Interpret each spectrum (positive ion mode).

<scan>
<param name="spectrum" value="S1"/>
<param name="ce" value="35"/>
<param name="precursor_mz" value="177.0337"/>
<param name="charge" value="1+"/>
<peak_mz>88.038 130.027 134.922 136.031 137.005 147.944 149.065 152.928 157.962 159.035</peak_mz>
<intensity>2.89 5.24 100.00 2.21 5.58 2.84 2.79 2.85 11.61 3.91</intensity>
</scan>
Likely inorganic or metal-containing ion. This scan alone may not settle the call. (p = 0.78). Retention 1.8 min.

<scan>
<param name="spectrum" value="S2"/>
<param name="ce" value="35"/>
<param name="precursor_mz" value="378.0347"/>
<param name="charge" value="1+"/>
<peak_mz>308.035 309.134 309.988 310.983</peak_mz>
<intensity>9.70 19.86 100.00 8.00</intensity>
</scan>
Likely inorganic or metal-containing ion. This scan alone may not settle the call. (p = 0.78). Retention 1.8 min.

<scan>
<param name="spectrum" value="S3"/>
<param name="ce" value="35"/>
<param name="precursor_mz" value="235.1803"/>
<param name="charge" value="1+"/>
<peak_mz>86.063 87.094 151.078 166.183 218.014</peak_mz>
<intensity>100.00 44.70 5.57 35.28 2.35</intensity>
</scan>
Tentative composition C14H23N2O+. This scan alone may not settle the call. Much of the strong signal is not assigned to this ion. Retention 1.7 min.

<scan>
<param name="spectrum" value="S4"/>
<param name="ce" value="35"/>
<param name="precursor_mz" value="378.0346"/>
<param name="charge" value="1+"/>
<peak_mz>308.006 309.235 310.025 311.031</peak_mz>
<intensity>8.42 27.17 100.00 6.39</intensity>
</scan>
Likely inorganic or metal-containing ion. This scan alone may not settle the call. (p = 0.78). Retention 1.7 min.

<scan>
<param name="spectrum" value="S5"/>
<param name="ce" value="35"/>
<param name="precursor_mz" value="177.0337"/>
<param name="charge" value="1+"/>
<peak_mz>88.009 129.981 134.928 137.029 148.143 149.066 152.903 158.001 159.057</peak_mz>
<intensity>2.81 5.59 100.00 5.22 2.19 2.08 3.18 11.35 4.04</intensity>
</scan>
Likely inorganic or metal-containing ion. This scan alone may not settle the call. (p = 0.78). Retention 1.6 min.

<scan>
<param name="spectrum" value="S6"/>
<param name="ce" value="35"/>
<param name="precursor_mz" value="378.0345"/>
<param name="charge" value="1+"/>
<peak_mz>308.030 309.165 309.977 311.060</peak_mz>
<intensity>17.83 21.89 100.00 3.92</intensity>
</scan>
Likely inorganic or metal-containing ion. This scan alone may not settle the call. (p = 0.78). Retention 1.8 min.

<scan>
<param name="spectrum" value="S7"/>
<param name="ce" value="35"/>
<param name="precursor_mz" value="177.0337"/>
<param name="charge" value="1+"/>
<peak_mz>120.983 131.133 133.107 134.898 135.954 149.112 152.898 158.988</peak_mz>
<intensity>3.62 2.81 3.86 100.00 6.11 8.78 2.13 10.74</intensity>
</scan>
Likely inorganic or metal-containing ion. This scan alone may not settle the call. (p = 0.78). Retention 1.7 min.

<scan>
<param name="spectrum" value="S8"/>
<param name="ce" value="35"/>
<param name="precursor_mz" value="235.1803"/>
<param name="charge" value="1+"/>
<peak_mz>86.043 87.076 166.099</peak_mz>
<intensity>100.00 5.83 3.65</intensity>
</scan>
Tentative composition C14H23N2O+. This scan alone may not settle the call. Much of the strong signal is not assigned to this ion. Retention 1.7 min.

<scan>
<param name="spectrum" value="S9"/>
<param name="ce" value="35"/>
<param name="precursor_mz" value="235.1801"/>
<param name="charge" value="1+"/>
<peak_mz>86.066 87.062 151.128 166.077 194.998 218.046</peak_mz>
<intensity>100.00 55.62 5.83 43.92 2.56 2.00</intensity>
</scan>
Tentative composition C14H23N2O+. Much of the strong signal is not assigned to this ion. Retention 1.8 min.

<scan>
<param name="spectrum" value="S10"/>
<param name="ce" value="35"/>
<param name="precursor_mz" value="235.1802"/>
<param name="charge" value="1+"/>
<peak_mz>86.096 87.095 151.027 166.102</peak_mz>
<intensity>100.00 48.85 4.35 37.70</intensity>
<ann>"C5H12N+" "" "" ""</ann>
</scan>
Tentative composition C14H23N2O+. (p = 0.65). Retention 1.7 min.

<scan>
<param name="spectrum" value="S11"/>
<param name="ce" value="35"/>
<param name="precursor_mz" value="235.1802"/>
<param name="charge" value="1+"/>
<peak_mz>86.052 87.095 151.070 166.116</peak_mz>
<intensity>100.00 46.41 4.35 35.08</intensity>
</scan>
Tentative composition C14H23N2O+. This scan alone may not settle the call. Much of the strong signal is not assigned to this ion. Retention 1.6 min.

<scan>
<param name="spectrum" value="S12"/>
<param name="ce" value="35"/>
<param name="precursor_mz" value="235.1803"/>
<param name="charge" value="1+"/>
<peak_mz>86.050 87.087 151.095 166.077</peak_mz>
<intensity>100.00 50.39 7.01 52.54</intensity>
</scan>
Tentative composition C14H23N2O+. This scan alone may not settle the call. Much of the strong signal is not assigned to this ion. Retention 1.8 min.

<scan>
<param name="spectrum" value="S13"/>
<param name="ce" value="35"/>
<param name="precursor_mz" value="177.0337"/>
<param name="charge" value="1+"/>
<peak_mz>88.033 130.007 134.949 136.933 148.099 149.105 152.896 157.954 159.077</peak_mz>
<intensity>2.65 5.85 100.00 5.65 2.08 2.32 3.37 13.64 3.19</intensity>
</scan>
Likely inorganic or metal-containing ion. This scan alone may not settle the call. (p = 0.78). Retention 1.7 min.

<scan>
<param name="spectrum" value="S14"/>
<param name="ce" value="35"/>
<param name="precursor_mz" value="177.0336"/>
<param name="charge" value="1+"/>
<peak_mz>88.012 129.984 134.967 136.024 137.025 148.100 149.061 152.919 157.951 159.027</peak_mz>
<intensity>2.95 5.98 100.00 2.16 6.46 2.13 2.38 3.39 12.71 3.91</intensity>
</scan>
Likely inorganic or metal-containing ion. This scan alone may not settle the call. (p = 0.78). Retention 1.8 min.

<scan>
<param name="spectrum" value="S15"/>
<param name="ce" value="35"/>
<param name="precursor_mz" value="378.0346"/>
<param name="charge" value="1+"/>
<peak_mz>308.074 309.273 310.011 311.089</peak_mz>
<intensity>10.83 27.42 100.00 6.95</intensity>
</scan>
Likely inorganic or metal-containing ion. This scan alone may not settle the call. (p = 0.78). Retention 1.7 min.

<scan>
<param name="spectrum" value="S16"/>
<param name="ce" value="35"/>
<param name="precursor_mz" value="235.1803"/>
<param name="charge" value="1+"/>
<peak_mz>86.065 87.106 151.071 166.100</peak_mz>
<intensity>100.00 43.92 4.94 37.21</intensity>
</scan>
Tentative composition C14H23N2O+. This scan alone may not settle the call. Much of the strong signal is not assigned to this ion. Retention 1.6 min.

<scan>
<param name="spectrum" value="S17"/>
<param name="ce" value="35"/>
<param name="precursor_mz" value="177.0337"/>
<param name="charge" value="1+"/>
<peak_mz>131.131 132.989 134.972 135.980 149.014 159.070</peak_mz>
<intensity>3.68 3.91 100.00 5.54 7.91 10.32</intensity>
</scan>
Likely inorganic or metal-containing ion. This scan alone may not settle the call. (p = 0.78). Retention 1.8 min.

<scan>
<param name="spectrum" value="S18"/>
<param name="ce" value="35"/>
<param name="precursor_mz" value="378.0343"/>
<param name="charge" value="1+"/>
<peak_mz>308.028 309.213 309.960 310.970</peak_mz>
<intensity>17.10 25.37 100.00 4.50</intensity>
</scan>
Likely inorganic or metal-containing ion. This scan alone may not settle the call. (p = 0.78). Retention 1.8 min.

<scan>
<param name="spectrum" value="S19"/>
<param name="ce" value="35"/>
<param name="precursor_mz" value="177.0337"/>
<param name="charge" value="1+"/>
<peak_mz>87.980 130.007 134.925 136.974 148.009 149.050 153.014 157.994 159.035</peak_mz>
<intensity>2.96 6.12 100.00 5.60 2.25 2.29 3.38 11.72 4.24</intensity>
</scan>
Likely inorganic or metal-containing ion. This scan alone may not settle the call. (p = 0.78). Retention 1.6 min.

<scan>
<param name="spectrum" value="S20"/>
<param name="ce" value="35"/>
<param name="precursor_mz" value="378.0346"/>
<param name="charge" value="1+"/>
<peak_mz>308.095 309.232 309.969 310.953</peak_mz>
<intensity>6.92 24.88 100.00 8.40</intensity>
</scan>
Likely inorganic or metal-containing ion. This scan alone may not settle the call. (p = 0.78). Retention 1.7 min.

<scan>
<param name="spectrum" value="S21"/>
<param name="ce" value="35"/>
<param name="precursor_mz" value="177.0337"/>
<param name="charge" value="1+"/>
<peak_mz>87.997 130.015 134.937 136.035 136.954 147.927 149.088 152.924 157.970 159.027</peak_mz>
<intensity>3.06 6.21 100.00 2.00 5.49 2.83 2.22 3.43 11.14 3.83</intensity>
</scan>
Likely inorganic or metal-containing ion. This scan alone may not settle the call. (p = 0.78). Retention 1.7 min.

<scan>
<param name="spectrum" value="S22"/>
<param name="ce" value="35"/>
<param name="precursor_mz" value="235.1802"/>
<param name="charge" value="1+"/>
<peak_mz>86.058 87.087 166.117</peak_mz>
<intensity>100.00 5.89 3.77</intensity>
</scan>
Tentative composition C14H23N2O+. This scan alone may not settle the call. Much of the strong signal is not assigned to this ion. Retention 1.8 min.

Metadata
Listed for the study as a whole: Jatropha curcas, blank sample
Acquired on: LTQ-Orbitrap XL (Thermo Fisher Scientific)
Sample metadata: isolate: KDRI2022_SE15_JC0002; organism: Jatropha curcas; dev stage: stage 2; tissue: fruit
Dataset: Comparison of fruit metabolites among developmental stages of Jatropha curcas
